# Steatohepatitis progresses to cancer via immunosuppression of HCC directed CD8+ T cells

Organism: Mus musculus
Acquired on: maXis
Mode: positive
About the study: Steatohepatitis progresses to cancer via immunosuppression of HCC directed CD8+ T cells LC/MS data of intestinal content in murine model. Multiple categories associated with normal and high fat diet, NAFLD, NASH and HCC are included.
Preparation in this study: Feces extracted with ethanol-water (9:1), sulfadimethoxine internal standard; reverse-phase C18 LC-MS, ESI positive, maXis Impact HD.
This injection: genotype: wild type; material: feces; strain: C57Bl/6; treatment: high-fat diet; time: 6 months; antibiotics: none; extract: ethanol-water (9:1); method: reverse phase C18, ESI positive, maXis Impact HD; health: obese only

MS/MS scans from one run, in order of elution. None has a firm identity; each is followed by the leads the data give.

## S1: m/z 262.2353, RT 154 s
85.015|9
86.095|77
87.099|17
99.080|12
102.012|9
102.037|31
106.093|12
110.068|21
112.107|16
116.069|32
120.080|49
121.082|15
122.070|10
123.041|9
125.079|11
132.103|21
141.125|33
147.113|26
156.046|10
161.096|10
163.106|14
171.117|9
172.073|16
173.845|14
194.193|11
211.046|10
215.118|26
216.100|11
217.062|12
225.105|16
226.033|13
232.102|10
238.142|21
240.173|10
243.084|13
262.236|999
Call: Small ions: 86.095 C5H12N+. Possible markers: 86.095 (leucine or isoleucine immonium). No formula scored well. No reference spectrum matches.

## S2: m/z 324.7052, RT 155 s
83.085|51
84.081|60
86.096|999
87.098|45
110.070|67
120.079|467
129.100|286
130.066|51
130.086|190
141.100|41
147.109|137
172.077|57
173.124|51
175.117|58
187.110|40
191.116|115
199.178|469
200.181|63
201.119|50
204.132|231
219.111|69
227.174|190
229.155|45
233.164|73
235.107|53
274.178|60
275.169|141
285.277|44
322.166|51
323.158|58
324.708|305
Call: Small ions: 86.096 C5H12N+, 84.081 C5H10N+, 83.085 C6H11+. Possible markers: 86.096 (leucine or isoleucine immonium). No formula scored well. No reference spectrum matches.

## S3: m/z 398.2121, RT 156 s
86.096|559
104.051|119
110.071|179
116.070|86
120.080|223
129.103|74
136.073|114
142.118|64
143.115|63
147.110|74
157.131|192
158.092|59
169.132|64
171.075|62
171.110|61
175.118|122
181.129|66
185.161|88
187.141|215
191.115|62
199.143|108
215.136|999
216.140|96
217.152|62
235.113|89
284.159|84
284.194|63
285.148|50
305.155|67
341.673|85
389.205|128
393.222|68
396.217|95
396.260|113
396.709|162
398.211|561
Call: Small ions: 147.110 C6H15N2O2+, 120.080 C8H10N+, 116.070 C5H10NO2+, 86.096 C5H12N+. Possible markers: 120.080 (phenylalanine immonium), 86.096 (leucine or isoleucine immonium). No formula scored well. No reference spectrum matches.

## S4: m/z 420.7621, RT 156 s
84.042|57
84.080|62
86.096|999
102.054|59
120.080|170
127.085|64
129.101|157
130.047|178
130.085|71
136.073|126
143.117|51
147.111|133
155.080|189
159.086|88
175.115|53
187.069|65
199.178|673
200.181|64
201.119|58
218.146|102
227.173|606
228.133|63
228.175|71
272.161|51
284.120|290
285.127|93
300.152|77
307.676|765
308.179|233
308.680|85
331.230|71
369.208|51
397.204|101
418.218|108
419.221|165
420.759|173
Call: Small ions: 102.054 C4H8NO2+, 86.096 C5H12N+, 84.080 C5H10N+. Possible markers: 86.096 (leucine or isoleucine immonium). No formula scored well. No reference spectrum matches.

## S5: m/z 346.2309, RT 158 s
86.096|356 <C5H12N+>
87.098|63
102.055|42 <C4H8NO2+>
104.053|93
112.110|58 <C7H14N+>
120.080|178 <C8H10N+>
129.100|94 <C6H13N2O+>
130.085|75 <C6H12NO2+>
132.100|104 <C6H14NO2+>
142.124|78
143.115|123
147.113|44 <C6H15N2O2+>
171.116|41 <C13H15+>
175.116|49
187.142|836 <C9H19N2O2+>
188.141|54 <C13H18N+>
199.142|165 <C10H19N2O2+>
215.136|999 <C10H19N2O3+>
216.139|99
227.136|89 <C11H19N2O3+>
227.173|72 <C12H23N2O2+>
233.145|127 <C10H21N2O4+>
245.178|45
328.221|45 <C16H30N3O4+>
338.179|48
344.215|153
344.708|48
346.231|399 <C16H32N3O5+ precursor>
Call: Tentative composition C16H32N3O5+. (p = 0.79).
Chance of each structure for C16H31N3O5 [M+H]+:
  0.04 Thr-Ile-Leu, CCC(C)C(NC(=O)C(N)C(C)O)C(=O)NC(CC(C)C)C(=O)O
  0.04 Thr-Leu-Leu, CC(C)CC(NC(=O)C(CC(C)C)NC(=O)C(N)C(C)O)C(=O)O
  0.03 Thr-Leu-Ile, CCC(C)C(NC(=O)C(CC(C)C)NC(=O)C(N)C(C)O)C(=O)O
  0.89 other

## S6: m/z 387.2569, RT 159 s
84.043|85 <C4H6NO+>
84.080|100 <C5H10N+>
86.096|999 <C5H12N+>
87.097|113
110.071|189 <C5H8N3+>
116.070|180 <C5H10NO2+>
120.079|286 <C8H10N+>
123.053|163 <C6H7N2O+>
129.100|399 <C6H13N2O+>
132.100|82 <C6H14NO2+>
136.073|199
142.120|95 <C8H16NO+>
143.115|164
147.110|123 <C6H15N2O2+>
157.092|111
159.088|123
169.130|152 <C9H17N2O+>
171.112|95 <C8H15N2O2+>
183.114|110 <C14H15+>
185.123|91
185.161|116
187.106|110 <C8H15N2O3+>
197.124|83 <C5H17N4O4+>
200.135|84
201.116|146
215.137|414 <C10H19N2O3+>
217.156|105 <C15H21O+>
229.150|127 <C11H21N2O3+>
231.168|233 <C11H23N2O3+>
256.164|153
263.137|106
269.164|87 <C17H21N2O+>
270.178|423 <C13H24N3O3+>
385.183|417
385.245|345
387.256|358 <C18H35N4O5+ precursor>
Call: Likely formula C18H34N4O5 ([M+H]+, ion C18H35N4O5+). Class: Polypeptides. (p = 0.90)

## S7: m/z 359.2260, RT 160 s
84.080|85 <C5H10N+>
86.096|550 <C5H12N+>
104.051|52
116.069|403 <C5H10NO2+>
120.079|694 <C8H10N+>
121.080|43
129.063|44
129.100|74 <C6H13N2O+>
132.100|92 <C6H14NO2+>
138.093|43
141.099|100 <C7H13N2O+>
147.112|108 <C6H15N2O2+>
155.117|154 <C8H15N2O+>
159.090|43 <C10H11N2+>
166.083|77
183.110|139 <C9H15N2O2+>
199.141|50 <C10H19N2O2+>
199.181|42
200.136|355 <C9H18N3O2+>
201.123|228 <C9H17N2O3+>
202.119|87
215.135|164 <C10H19N2O3+>
217.137|84
228.133|312
229.115|280 <C10H17N2O4+>
230.116|128
231.116|48
245.128|122 <C14H17N2O2+>
247.141|855 <C14H19N2O2+>
263.137|999 <C14H19N2O3+>
264.137|49
341.228|50
342.196|56 <C16H28N3O5+>
345.179|114
357.712|52
359.227|227 <C16H31N4O5+ precursor>
Call: Tentative composition C16H31N4O5+. (p = 0.59)

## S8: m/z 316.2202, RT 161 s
84.044|134 <C4H6NO+>
86.095|924 <C5H12N+>
87.097|59
97.064|69 <C6H9O+>
101.068|66 <C4H9N2O+>
102.055|144 <C4H8NO2+>
110.073|106
116.070|164 <C5H10NO2+>
120.079|753 <C8H10N+>
129.101|565 <C6H13N2O+>
130.048|251 <C5H8NO3+>
130.064|172 <C9H8N+>
130.085|93 <C6H12NO2+>
132.099|272 <C6H14NO2+>
136.076|85
147.075|205 <C5H11N2O3+>
157.130|570
167.116|91 <C9H15N2O+>
179.042|60
181.133|71 <C10H17N2O+>
185.124|999
185.163|114 <C10H21N2O+>
186.130|182
189.075|75
201.124|96
211.140|80 <C11H19N2O2+>
215.108|64
224.175|58
232.133|144
245.181|105 <C12H25N2O3+>
263.173|71 <C15H23N2O2+>
294.144|77
299.182|69
308.180|134
314.152|71
316.225|290
Call: Likely formula C15H29N3O4 ([M+H]+, ion C15H30N3O4+). (p = 0.94)

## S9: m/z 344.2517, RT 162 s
86.095|362 <C5H12N+>
132.100|57 <C6H14NO2+>
183.146|170 <C10H19N2O+>
185.163|235 <C10H21N2O+>
199.179|73 <C11H23N2O+>
211.142|224 <C11H19N2O2+>
213.157|270 <C11H21N2O2+>
215.136|48 <C10H19N2O3+>
227.177|157
229.152|935 <C11H21N2O3+>
230.155|113
231.169|79 <C11H23N2O3+>
245.184|82 <C12H25N2O3+>
342.236|999
344.248|164 <C17H34N3O4+ precursor>
Call: Likely formula C17H33N3O4 ([M+H]+, ion C17H34N3O4+). (p = 0.98)

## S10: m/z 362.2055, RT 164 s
86.096|217 <C5H12N+>
110.070|39 <C5H8N3+>
116.069|309 <C5H10NO2+>
117.075|33
120.079|679 <C8H10N+>
121.084|33
122.027|36
129.100|44 <C6H13N2O+>
130.054|32
131.083|33 <C10H11+>
136.074|50 <C8H10NO+>
158.096|63 <C11H12N+>
175.114|33
199.138|47
201.133|102
202.122|64 <C13H16NO+>
203.119|77
215.138|86 <C10H19N2O3+>
217.136|58
219.146|53 <C13H19N2O+>
229.089|57
229.119|39
230.115|122 <C14H16NO2+>
231.116|58
245.125|50 <C14H17N2O2+>
247.142|604 <C14H19N2O2+>
248.147|79
263.136|371 <C14H19N2O3+>
264.131|38 <C13H18N3O3+>
272.170|50
277.154|32
345.177|49 <C19H25N2O4+>
346.182|49
360.185|71
360.219|55
362.205|999 <C19H28N3O4+ precursor>
Call: Tentatively Val-Phe-Pro, CC(C)C(N)C(=O)NC(Cc1ccccc1)C(=O)N1CCCC1C(=O)O or a related isomer (C19H27N3O4, [M+H]+). Class: Carboxylic acids and derivatives. (p = 0.51)

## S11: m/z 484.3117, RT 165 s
84.080|54 <C5H10N+>
86.096|267 <C5H12N+>
116.068|55
120.079|123 <C8H10N+>
129.099|71
136.073|280
141.099|52
143.116|86 <C7H15N2O+>
147.109|62
169.095|157 <C8H13N2O2+>
171.110|43
175.115|43
183.149|39 <C10H19N2O+>
185.127|87 <C9H17N2O2+>
185.163|42 <C10H21N2O+>
187.106|77 <C8H15N2O3+>
193.096|37 <C10H13N2O2+>
201.123|63 <C9H17N2O3+>
203.134|60
211.140|127
213.160|38 <C16H21+>
215.138|55 <C10H19N2O3+>
229.151|92 <C11H21N2O3+>
235.107|52
244.085|38 <C16H10N3+>
255.146|39 <C16H19N2O+>
282.179|177 <C14H24N3O3+>
283.177|38 <C13H23N4O3+>
371.230|83 <C22H31N2O3+>
395.263|38 <C20H35N4O4+>
477.229|41
481.265|62
482.174|47
482.260|129
482.758|75
484.312|999 <C23H42N5O6+ precursor>
Call: Likely formula C23H41N5O6 ([M+H]+, ion C23H42N5O6+). Class: Polypeptides. This scan alone may not settle the call. (p = 0.87)

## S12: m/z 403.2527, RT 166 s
86.095|994 <C5H12N+>
87.101|105
98.097|105 <C6H12N+>
104.053|104
118.083|137
120.080|300 <C8H10N+>
127.085|105 <C6H11N2O+>
129.100|251 <C6H13N2O+>
130.065|112 <C9H8N+>
132.099|299
136.075|166 <C8H10NO+>
143.115|214 <C7H15N2O+>
171.112|297 <C8H15N2O2+>
173.129|258
183.111|126 <C9H15N2O2+>
185.164|148 <C10H21N2O+>
187.093|134
187.141|210 <C9H19N2O2+>
196.096|248 <C10H14NO3+>
200.143|127 <C14H18N+>
201.118|289
213.158|141 <C11H21N2O2+>
215.135|138 <C10H19N2O3+>
230.149|105 <C10H20N3O3+>
233.147|999 <C10H21N2O4+>
234.120|116
237.125|135
272.105|126
272.155|443
311.123|143
321.175|112
385.245|215
400.704|163
400.729|193
401.219|364
401.271|210
Call: Likely formula C18H34N4O6 ([M+H]+, ion C18H35N4O6+). This scan alone may not settle the call. (p = 0.89)

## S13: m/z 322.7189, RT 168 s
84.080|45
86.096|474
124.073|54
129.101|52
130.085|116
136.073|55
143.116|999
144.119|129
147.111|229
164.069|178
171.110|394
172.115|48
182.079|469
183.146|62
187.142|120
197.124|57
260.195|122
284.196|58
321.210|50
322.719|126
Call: Small ions: 86.096 C5H12N+. Possible markers: 86.096 (leucine or isoleucine immonium). No formula scored well. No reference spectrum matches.

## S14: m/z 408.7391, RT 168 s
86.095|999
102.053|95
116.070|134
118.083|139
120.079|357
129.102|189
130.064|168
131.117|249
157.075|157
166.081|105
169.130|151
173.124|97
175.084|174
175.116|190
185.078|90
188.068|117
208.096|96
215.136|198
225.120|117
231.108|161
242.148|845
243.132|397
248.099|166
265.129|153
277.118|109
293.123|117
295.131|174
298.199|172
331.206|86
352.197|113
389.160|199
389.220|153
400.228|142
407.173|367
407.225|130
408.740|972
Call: Small ions: 116.070 C5H10NO2+, 102.053 C4H8NO2+, 86.095 C5H12N+. Possible markers: 86.095 (leucine or isoleucine immonium). No formula scored well. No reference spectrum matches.

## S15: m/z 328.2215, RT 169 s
81.070|122 <C6H9+>
84.078|112
86.096|723 <C5H12N+>
87.102|107
110.073|133
116.070|529 <C5H10NO2+>
120.079|118 <C8H10N+>
129.097|188
135.121|74
136.073|97 <C8H10NO+>
141.104|105
150.059|74
157.135|89
164.072|118
168.101|82 <C9H14NO2+>
169.093|84
169.130|263 <C9H17N2O+>
170.134|84
171.153|74
175.120|88 <C11H15N2+>
182.078|114 <C9H12NO3+>
183.083|120
183.148|114 <C10H19N2O+>
186.112|137 <C9H16NO3+>
190.050|84
213.081|78
215.139|213
225.122|80 <C11H17N2O3+>
229.150|999 <C11H21N2O3+>
245.223|101
247.121|95
248.166|80
266.156|129
284.092|105
319.195|76
328.222|533 <C16H30N3O4+ precursor>
Call: Tentative composition C16H30N3O4+. (p = 0.80).
Chance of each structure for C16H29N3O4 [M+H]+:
  0.11 Leu-Val-Pro, CC(C)CC(N)C(=O)NC(C(=O)N1CCCC1C(=O)O)C(C)C
  0.10 Val-Leu-Pro, CC(C)CC(NC(=O)C(N)C(C)C)C(=O)N1CCCC1C(=O)O
  0.09 Val-Ile-Pro, CCC(C)C(NC(=O)C(N)C(C)C)C(=O)N1CCCC1C(=O)O
  0.05 Ile-Val-Pro, CCC(C)C(N)C(=O)NC(C(=O)N1CCCC1C(=O)O)C(C)C
  0.04 Diprotin B, CC(C)CC(NC(=O)C1CCCN1C(=O)C(N)C(C)C)C(=O)O
  0.61 other

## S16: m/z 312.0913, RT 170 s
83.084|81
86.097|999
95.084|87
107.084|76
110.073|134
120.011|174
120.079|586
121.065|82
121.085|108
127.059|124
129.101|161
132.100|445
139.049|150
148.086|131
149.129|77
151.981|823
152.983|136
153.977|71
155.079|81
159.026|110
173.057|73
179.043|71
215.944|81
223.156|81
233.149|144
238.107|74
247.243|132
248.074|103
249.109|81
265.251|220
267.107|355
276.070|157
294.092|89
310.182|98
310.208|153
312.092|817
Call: Precursor loses 2 H2O to 276.070, CH2O2 + H2O to 248.074. Small ions: 86.097 C5H12N+, 83.084 C6H11+. Possible markers: 86.097 (leucine or isoleucine immonium). No formula scored well. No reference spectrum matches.
